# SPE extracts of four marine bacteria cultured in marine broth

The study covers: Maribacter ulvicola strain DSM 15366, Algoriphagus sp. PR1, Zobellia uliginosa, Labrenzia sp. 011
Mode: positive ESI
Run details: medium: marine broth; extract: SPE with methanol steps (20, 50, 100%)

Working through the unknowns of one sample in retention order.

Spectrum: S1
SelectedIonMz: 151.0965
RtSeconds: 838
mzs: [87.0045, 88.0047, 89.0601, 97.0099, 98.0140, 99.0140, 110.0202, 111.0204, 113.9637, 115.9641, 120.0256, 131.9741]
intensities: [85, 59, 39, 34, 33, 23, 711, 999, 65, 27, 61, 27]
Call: Best ion formula, uncertain: C6H15O4+. Some main peaks are unassigned, so the spectrum may be mixed.

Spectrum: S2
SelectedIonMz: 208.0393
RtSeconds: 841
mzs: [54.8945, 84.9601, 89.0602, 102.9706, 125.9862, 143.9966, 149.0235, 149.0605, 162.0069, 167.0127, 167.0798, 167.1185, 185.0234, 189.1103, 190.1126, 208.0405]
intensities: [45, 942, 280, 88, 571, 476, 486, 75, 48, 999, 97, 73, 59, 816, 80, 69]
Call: Probably not a sample metabolite as such: calcium adduct ion, CaC7H10N3O2+. Estimated probability 0.59.

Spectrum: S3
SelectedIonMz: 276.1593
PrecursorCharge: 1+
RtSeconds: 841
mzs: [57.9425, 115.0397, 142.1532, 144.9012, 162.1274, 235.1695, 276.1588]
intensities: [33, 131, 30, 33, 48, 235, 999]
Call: Ion C16H22NO3+, likely [M+H]+ of C16H21NO3; structure open.

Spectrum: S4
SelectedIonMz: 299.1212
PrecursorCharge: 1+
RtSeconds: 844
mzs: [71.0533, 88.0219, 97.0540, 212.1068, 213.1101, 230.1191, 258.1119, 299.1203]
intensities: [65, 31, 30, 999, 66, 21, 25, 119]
ann: [null, null, null, "C14H14NO+ (C3H5NS lost)", null, null, null, "C17H19N2OS+ (precursor)"]
Call: Best ion formula, uncertain: C17H19N2OS+. Estimated probability 0.68.
Structure candidates for C17H18N2OS [M+H]+, most likely first: CCCC1=C(c2ccc(C)c3ccoc23)N2CCN=C2S1 (14%); CCCC1=C(c2cc(C)cc3occc23)N2CCN=C2S1 (5%); Cc1ccc(C=Cc2ccn(CCC(N)=S)c(=O)c2)cc1 (4%); Cc1cccc(C=Cc2ccn(CCC(N)=S)c(=O)c2)c1 (4%); CCCC1=C(c2cccc3oc(C)cc23)N2CCN=C2S1 (4%); none of these (69%)

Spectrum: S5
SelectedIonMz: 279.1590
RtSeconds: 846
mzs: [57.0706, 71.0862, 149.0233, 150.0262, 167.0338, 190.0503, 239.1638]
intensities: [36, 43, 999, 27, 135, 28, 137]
ann: [null, "C5H11+", "C8H5O3+", null, "C8H7O4+", null, null]
Call: Tentatively MEHP, CCCCC(CC)COC(=O)c1ccccc1C(=O)O (C16H22O4, [M+H]+). Class: Benzene and substituted derivatives. Estimated probability 0.66.
Structure candidates for C16H22O4 [M+H]+, most likely first: MEHP, CCCCC(CC)COC(=O)c1ccccc1C(=O)O (66%); Octyl hydrogen phthalate, CCCCCCCCOC(=O)c1ccccc1C(=O)O (4%); none of these (30%)

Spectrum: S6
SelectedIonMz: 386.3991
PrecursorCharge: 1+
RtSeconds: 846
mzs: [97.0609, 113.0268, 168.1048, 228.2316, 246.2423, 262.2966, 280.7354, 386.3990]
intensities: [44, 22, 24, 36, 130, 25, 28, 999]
ann: [null, null, null, "C14H30NO+", "C14H32NO2+", null, null, "C24H52NO2+ (precursor)"]
Call: Best ion formula, uncertain: C24H52NO2+. Estimated probability 0.86.
Structure candidates for C24H52NO2 [M]+, most likely first: didecyl-(2,3-dihydroxypropyl)-methylazanium, CCCCCCCCCC[N+](C)(CCCCCCCCCC)CC(O)CO (19%); none of these (81%)

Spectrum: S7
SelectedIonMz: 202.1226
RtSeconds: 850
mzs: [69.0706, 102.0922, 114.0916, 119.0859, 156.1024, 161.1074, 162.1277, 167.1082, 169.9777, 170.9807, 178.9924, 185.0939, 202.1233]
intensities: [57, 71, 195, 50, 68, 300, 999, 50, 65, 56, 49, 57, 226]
ann: ["C5H9+", "C5H12NO+", "C6H12NO+ (C7H4 lost)", "C9H11+ (C4H5NO lost)", null, null, null, null, null, null, null, null, "C13H16NO+ (precursor)"]
Call: Best ion formula, uncertain: C13H16NO+. Estimated probability 0.68.

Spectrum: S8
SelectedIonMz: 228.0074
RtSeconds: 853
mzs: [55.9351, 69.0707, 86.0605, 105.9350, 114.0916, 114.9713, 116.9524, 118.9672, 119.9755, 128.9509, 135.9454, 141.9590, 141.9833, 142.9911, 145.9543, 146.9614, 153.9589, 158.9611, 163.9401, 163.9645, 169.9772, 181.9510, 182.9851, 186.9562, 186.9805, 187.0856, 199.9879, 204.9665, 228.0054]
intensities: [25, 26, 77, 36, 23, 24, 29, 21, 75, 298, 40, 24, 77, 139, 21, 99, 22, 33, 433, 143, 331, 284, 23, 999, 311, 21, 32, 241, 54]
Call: Likely inorganic or metal-containing ion. Estimated probability 0.80.

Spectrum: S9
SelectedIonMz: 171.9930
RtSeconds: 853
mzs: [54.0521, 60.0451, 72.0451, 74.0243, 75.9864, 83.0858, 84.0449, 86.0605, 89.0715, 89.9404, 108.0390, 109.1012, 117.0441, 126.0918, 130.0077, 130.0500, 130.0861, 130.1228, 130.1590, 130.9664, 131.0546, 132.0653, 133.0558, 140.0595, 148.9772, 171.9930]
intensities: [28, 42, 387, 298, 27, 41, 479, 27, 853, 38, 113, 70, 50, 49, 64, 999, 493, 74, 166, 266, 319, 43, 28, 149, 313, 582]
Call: Fragments with one fitting formula: 74.0243 C2H4NO2+.

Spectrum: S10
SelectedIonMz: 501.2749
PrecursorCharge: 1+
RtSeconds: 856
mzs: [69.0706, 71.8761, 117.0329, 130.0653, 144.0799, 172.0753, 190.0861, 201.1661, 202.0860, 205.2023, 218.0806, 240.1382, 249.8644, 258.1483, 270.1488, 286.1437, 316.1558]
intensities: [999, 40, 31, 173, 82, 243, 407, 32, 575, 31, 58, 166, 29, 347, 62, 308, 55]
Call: Fragments with one fitting formula: 144.0799 C10H10N+, 130.0653 C9H8N+, 69.0706 C5H9+. Possible markers: 130.0653 (indole methylene). Candidate ion formulas, none certain: C31H37N2O4+ 0.39.

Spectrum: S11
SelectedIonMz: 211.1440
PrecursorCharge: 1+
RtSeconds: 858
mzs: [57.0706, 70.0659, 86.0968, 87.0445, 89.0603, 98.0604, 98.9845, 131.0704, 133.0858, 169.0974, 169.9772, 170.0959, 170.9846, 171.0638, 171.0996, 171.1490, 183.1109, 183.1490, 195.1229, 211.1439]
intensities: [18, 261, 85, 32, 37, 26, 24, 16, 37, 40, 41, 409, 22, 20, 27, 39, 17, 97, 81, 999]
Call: Ion formula C11H19N2O2+; adduct and structure open.

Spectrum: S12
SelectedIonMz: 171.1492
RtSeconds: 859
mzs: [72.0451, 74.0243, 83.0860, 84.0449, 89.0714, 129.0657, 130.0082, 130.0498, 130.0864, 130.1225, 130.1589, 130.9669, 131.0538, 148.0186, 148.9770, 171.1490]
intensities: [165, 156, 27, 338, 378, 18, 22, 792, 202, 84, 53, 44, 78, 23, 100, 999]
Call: Best ion formula, uncertain: C9H19N2O+. May be an in-source fragment.

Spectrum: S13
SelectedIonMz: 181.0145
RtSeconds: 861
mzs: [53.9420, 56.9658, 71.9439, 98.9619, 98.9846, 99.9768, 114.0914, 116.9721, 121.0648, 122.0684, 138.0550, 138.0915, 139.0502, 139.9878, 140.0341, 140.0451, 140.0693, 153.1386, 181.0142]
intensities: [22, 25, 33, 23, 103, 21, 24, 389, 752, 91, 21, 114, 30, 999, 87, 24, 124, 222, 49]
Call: Unassigned.

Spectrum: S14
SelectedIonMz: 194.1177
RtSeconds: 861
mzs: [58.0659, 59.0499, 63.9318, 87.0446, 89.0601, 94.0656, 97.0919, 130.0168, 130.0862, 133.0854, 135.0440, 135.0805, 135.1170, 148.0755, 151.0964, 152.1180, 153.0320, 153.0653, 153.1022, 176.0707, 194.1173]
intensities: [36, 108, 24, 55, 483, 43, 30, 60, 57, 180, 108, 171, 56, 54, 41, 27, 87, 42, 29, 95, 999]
ann: ["C3H8N+", "C3H7O+", null, "C4H7O2+", null, "C6H8N+", null, null, "C6H12NO2+ (C5H4 lost)", null, "C8H7O2+ (C3H9N lost)", "C9H11O+ (C2H5NO lost)", "C10H15+ (CHNO2 lost)", "C9H10NO+ (C2H6O lost)", null, null, null, null, null, null, "C11H16NO2+ (precursor)"]
Call: Ion C11H16NO2+, likely [M+H]+ of C11H15NO2; structure open. Estimated probability 0.72.

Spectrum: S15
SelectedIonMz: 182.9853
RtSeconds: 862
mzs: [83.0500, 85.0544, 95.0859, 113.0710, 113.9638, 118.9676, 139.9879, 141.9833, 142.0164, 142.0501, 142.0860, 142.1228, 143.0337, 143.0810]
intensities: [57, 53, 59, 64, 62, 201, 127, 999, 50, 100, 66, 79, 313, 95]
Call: No confident match or formula.

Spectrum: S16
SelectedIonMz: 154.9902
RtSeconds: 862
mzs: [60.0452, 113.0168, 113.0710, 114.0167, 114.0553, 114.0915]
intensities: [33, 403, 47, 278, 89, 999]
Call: No annotation.
